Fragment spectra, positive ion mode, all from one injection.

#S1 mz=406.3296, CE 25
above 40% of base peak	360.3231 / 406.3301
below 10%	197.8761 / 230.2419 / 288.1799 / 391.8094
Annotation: Ion formula probably C23H45NNaO3+. This scan alone may not settle the call. Retention time: 4.0 min.

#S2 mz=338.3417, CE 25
above 40% of base peak	321.3148 / 338.3419 [precursor]
10-40%	81.0704 [C6H9+] / 83.0861 [C6H11+] / 85.1015 [C6H13+] / 86.0606 [C4H8NO+] / 88.1127 [C5H14N+] / 97.0649 [C6H9O+] / 97.1016 [C7H13+] / 109.1017 [C8H13+] / 111.0814 [C7H11O+] / 111.1175 [C8H15+] / 114.0918 [C6H12NO+] / 121.1013 [C9H13+] / 123.1174 [C9H15+] / 135.1168 [C10H15+] / 149.1323 [C11H17+] / 303.3047
Annotation: The ion is C22H44NO+. Likely class: Fatty Acyls. Retention time: 4.1 min.

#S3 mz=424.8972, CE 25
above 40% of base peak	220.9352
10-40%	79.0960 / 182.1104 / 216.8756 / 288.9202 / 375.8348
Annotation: Likely inorganic or metal-containing ion. Retention time: 4.0 min.

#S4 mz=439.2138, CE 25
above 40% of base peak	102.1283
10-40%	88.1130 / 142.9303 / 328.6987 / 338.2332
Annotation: Small ions: 102.1283 C6H16N+, 88.1130 C5H14N+. No confident formula. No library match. Retention time: 4.0 min.

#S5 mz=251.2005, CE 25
above 40% of base peak	215.1790 / 223.9777 / 241.9876 / 251.2008 [precursor]
10-40%	81.0705 [C6H9+] / 93.0706 [C7H9+] / 95.0862 [C7H11+] / 97.0655 [C6H9O+] / 107.0861 [C8H11+] / 109.1018 [C8H13+] / 113.0966 [C7H13O+] / 119.0859 [C9H11+] / 121.1014 [C9H13+] / 133.1018 [C10H13+] / 135.0808 [C9H11O+] / 135.1168 [C10H15+] / 141.1269 / 233.1905 [C16H25O+ loss of H2O]
Annotation: The ion is C16H27O2+. Retention time: 4.1 min.

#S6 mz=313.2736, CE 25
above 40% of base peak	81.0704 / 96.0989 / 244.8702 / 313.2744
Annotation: Ion formula probably C19H37O3+. This scan alone may not settle the call. Retention time: 4.2 min.

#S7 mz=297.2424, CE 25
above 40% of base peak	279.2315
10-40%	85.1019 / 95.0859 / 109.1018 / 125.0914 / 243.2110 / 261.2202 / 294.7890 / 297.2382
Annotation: The ion is C18H33O3+. This scan alone may not settle the call. Retention time: 4.2 min.

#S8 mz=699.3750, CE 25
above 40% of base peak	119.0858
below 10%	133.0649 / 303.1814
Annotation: Small ions: 119.0858 C9H11+. Formula candidates: C40H51N4O7+ (100% of fragment height). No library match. Retention time: 4.1 min.

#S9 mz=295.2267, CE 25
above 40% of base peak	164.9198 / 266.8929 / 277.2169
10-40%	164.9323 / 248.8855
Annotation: Ion formula probably C18H31O3+. Some main peaks are unassigned, so the spectrum may be mixed. The spectrum may be mixed. Retention time: 4.2 min.

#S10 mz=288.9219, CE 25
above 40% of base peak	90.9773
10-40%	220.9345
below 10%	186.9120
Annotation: Likely inorganic or metal-containing ion. Retention time: 4.1 min.

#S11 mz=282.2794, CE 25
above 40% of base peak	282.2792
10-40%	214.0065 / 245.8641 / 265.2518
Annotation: Ion formula probably C18H36NO+. Retention time: 4.1 min.

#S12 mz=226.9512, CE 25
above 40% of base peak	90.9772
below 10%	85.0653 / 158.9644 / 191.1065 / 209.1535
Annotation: Likely salt cluster ion: C3HO4F3Na3+. Retention time: 4.2 min.

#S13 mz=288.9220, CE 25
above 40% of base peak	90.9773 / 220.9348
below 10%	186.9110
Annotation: Likely inorganic or metal-containing ion. This scan alone may not settle the call. Retention time: 4.2 min.

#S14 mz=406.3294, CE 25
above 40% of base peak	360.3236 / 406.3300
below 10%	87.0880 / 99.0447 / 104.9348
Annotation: Ion formula probably C23H45NNaO3+. This scan alone may not settle the call. Retention time: 4.1 min.

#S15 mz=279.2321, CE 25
above 40% of base peak	80.9486 / 279.2326 [precursor]
10-40%	81.0704 [C6H9+] / 90.9768 / 95.0861 [C7H11+] / 97.0651 [C6H9O+] / 107.0863 [C8H11+] / 109.1020 [C8H13+] / 121.1019 [C9H13+] / 127.9197 / 135.0816 [C9H11O+] / 135.1170 [C10H15+] / 141.1272 [C9H17O+] / 149.0233 / 149.0965 [C10H13O+] / 188.2096 / 243.2106 / 261.2222 [C18H29O+ loss of H2O]
Annotation: The ion is C18H31O2+. The spectrum may be mixed. Retention time: 4.0 min.

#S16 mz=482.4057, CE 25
above 40% of base peak	89.0601 / 133.0862 / 141.1008 / 283.1766 [C12H27O7+]
10-40%	177.1132
Annotation: Ion C25H56NO7+, likely [M+NH4]+ of C25H52O7; structure open. Likely class: Organooxygen compounds. This scan alone may not settle the call. Retention time: 4.1 min.
Possible structures for C25H52O7 [M+NH4]+ (probability): CCCCCCCCCCCCCOCCOCCOCCOCCOCCOCCO (0.30); CCCCCCCCCCCC(C)OCCOCCOCCOCCOCCOCCO (in silico) (0.04); CC(C)CCCCCCCCCCOCCOCCOCCOCCOCCOCCO (0.03); not listed (0.63)

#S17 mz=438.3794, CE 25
above 40% of base peak	89.0604 / 116.0948 / 176.9607 / 239.1496 [C10H23O6+] / 296.9268
Annotation: Ion C23H52NO6+, likely [M+NH4]+ of C23H48O6; structure open. Likely class: Organooxygen compounds. This scan alone may not settle the call. Retention time: 4.1 min.
Possible structures for C23H48O6 [M+NH4]+ (probability): 2-[2-[2-[2-(2-tridecoxyethoxy)ethoxy]ethoxy]ethoxy]ethanol, CCCCCCCCCCCCCOCCOCCOCCOCCOCCO (0.12); CCCCCCCCCCCC(C)OCCOCCOCCOCCOCCO (in silico) (0.04); not listed (0.84)

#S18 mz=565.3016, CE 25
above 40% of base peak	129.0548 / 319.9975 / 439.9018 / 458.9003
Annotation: Ion formula probably C30H45O10+. Some main peaks are unassigned, so the spectrum may be mixed. Retention time: 4.1 min.

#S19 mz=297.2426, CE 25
above 40% of base peak	279.2327 [C18H31O2+ loss of H2O]
10-40%	79.9078 / 95.0861 [C7H11+] / 123.1171 [C9H15+] / 169.1599 [C11H21O+] / 176.1563 [C13H20+•] / 251.2376 [C17H31O+ loss of CH2O2] / 261.2233 [C18H29O+ loss of 2 H2O] / 279.2578 / 292.0355
Annotation: Tentatively the lipid FA 18:2;O (C18H32O3, [M+H]+). Retention time: 4.1 min.

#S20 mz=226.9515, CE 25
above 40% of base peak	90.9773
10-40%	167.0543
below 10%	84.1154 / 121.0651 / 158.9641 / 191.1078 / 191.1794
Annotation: Likely salt cluster ion: C3HO4F3Na3+. Retention time: 4.1 min.

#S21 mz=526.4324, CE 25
above 40% of base peak	89.0602 / 133.0862
10-40%	85.1019 [C6H13+] / 92.1155 / 248.0993 / 327.2024 [C14H31O8+]
Annotation: Ion C27H60NO8+, likely [M+NH4]+ of C27H56O8; structure open. Likely class: Organooxygen compounds. Retention time: 4.0 min.
Possible structures for C27H56O8 [M+NH4]+ (probability): CCCCCCCCCCCCCOCCOCCOCCOCCOCCOCCOCCO (0.18); CC(C)CCCCCCCCCCOCCOCCOCCOCCOCCOCCOCCO (0.04); CCCCCCCCCCCC(C)OCCOCCOCCOCCOCCOCCOCCO (in silico) (0.03); not listed (0.75)

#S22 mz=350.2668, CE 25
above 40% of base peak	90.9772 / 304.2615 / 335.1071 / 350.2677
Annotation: Ion formula probably C19H37NNaO3+. Retention time: 4.0 min.

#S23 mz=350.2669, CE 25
above 40% of base peak	90.9771 / 304.2615 [C18H35NNaO+ loss of CH2O2] / 350.2665 [precursor]
10-40%	337.1497
Annotation: Ion formula probably C19H37NNaO3+. Retention time: 4.2 min.
Possible structures for C19H37NO3 [M+Na]+ (probability): Val-C14:0, CCCCCCCCCCCCCC(=O)NC(C(=O)O)C(C)C (0.12); Ala-C16:0, CCCCCCCCCCCCCCCC(=O)NC(C)C(=O)O (0.05); not listed (0.83)

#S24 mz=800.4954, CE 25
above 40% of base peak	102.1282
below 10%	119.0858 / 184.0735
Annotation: Small ions: 119.0858 C9H11+, 102.1282 C6H16N+. No confident formula. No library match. Retention time: 4.1 min.

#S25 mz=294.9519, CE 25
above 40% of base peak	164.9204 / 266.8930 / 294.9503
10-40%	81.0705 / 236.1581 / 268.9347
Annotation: Likely inorganic or metal-containing ion. The spectrum may be mixed. Retention time: 4.1 min.

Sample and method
Sample origin: Homo sapiens
Mass spectrometer: Thermo Q Exactive Orbitrap
Extract: methanol-chloroform lipid extraction
Method: positive ion mode
Medium: DMEM with 10% fetal bovine serum
Strain: RCC4
Material: renal cancer cells
Genotype: STBD1 knockdown (shSTBD1)
Project: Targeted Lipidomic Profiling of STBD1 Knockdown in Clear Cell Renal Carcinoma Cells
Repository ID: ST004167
